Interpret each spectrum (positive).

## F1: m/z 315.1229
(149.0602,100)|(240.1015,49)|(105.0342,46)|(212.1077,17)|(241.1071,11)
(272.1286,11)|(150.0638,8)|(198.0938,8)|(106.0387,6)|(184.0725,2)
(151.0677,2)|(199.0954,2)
Tentatively Diethylene glycol dibenzoate, O=C(OCCOCCOC(=O)c1ccccc1)c1ccccc1 (C18H18O5, [M+H]+). It comes off at 2.5 min.
Structure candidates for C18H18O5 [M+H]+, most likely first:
- 0.52 Diethylene glycol dibenzoate, O=C(OCCOCCOC(=O)c1ccccc1)c1ccccc1
- 0.48 other
Assigned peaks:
- 149.0602 = C9H9O2+
- 105.0342 = C7H5O+

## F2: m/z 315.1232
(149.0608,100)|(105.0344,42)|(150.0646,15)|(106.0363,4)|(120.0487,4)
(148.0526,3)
Likely Diethylene glycol dibenzoate, O=C(OCCOCCOC(=O)c1ccccc1)c1ccccc1 (C18H18O5, [M+H]+). It comes off at 3.2 min.
Structure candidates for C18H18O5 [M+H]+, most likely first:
- 0.84 Diethylene glycol dibenzoate, O=C(OCCOCCOC(=O)c1ccccc1)c1ccccc1
- 0.16 other
Assigned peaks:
- 149.0608 = C9H9O2+
- 105.0344 = C7H5O+ benzoyl

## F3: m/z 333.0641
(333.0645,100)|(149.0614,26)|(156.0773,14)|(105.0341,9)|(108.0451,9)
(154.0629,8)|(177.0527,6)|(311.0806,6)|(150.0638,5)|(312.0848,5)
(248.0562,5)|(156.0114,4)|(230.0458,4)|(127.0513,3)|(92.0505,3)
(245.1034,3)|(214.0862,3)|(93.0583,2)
[M+Na]+ of C12H14N4O4S; a weak lead is Sulfadimethoxine, COc1cc(NS(=O)(=O)c2ccc(N)cc2)nc(OC)n1 or something close to it. A better scan would help confirm this. It comes off at 3.9 min.
Structure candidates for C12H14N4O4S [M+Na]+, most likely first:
- 0.23 Sulfadimethoxine, COc1cc(NS(=O)(=O)c2ccc(N)cc2)nc(OC)n1
- 0.77 other
Assigned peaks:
- 333.0645 = precursor
- 214.0862 = C11H13NNaO2+
- 177.0527 = C8H10NaO3+
- 156.0773 = C6H10N3O2+
- 149.0614 = C9H9O2+
- 108.0451 = C6H6NO+
- 105.0341 = C7H5O+
- 92.0505 = C6H6N+

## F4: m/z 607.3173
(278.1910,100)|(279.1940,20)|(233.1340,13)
Best ion formula, uncertain: C33H43N4O7+. Class: Tetrapyrroles and derivatives. A better scan would help confirm this. It comes off at 4.6 min.
Assigned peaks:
- 278.1910 = C20H24N+
- 233.1340 = C18H17+

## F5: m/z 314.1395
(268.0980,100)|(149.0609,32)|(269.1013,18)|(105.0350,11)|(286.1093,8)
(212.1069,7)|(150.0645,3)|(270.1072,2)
Likely Coumarin 314, CCOC(=O)c1cc2cc3c4c(c2oc1=O)CCCN4CCC3 or a close isomer (C18H19NO4, [M+H]+). Class: Coumarins and derivatives. It comes off at 5.5 min.
Structure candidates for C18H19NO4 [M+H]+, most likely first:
- 0.47 Coumarin 314, CCOC(=O)c1cc2cc3c4c(c2oc1=O)CCCN4CCC3
- 0.53 other
Assigned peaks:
- 286.1093 = C16H16NO4+ loss of C2H4
- 268.0980 = C16H14NO3+ loss of C2H6O
- 212.1069 = C14H14NO+
- 149.0609 = C9H9O2+
- 105.0350 = C7H5O+

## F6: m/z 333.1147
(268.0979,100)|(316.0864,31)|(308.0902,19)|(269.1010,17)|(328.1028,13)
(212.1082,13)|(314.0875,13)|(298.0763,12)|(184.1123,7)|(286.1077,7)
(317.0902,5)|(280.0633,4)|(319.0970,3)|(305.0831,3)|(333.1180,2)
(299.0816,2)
Likely metal adduct ion. It comes off at 5.5 min.

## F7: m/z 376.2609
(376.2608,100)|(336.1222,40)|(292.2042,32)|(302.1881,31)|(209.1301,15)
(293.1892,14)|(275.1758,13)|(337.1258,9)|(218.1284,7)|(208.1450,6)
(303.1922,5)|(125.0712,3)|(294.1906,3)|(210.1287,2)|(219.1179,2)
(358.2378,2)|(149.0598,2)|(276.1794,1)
Ion formula C21H34N3O3+; adduct and structure open. It comes off at 5.5 min.
Assigned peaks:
- 376.2608 = precursor
- 302.1881 = C17H24N3O2+ loss of C4H10O
- 292.2042 = C16H26N3O2+ loss of C5H8O
- 275.1758 = C16H23N2O2+
- 218.1284 = C12H16N3O+
- 209.1301 = C11H17N2O2+
- 208.1450 = C11H18N3O+
- 125.0712 = C6H9N2O+

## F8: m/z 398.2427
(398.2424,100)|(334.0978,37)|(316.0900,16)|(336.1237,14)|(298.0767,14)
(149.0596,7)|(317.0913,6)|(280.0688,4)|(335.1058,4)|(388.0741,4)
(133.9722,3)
Ion formula C21H33N3NaO3+; adduct and structure open. Another ion of the same compound would help confirm this. It comes off at 5.6 min.

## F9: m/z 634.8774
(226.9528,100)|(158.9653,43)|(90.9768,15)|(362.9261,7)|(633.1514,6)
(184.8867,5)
Likely inorganic or metal-containing ion. It comes off at 9.1 min.

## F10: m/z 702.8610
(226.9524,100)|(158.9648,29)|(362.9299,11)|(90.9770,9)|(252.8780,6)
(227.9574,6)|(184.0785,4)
Reads as salt cluster ion (C7H14O21P2Na9+). It comes off at 9.2 min.

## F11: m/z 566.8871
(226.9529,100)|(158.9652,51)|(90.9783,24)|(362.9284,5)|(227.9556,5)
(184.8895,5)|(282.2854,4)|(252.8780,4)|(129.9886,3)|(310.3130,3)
Likely inorganic or metal-containing ion. It comes off at 9.5 min.

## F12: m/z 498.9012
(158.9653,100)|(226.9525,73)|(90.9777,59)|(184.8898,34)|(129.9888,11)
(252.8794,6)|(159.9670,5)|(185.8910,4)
Reads as salt cluster ion (C7H3O10F6Na6+). It comes off at 9.5 min.

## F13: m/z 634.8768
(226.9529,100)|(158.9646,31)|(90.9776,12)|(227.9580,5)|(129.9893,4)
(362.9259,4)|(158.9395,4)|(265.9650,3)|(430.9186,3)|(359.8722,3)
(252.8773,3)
Likely inorganic or metal-containing ion. It comes off at 9.6 min.

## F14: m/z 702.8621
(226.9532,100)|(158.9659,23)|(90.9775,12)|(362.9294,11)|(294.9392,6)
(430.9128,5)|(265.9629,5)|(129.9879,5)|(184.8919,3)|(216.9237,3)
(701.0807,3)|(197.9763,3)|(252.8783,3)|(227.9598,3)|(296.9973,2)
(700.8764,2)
Reads as salt cluster ion (C7H14O21P2Na9+). It comes off at 9.7 min.

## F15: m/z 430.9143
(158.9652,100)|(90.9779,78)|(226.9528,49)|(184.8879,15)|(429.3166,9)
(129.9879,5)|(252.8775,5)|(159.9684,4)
Likely inorganic or metal-containing ion. It comes off at 9.8 min.

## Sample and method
MS platform: impact
Study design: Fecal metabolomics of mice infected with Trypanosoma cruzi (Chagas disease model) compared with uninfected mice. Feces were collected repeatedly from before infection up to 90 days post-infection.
Method: LC-MS C18 positive ESI, maXis Impact
Run type: pooled QC
Accession: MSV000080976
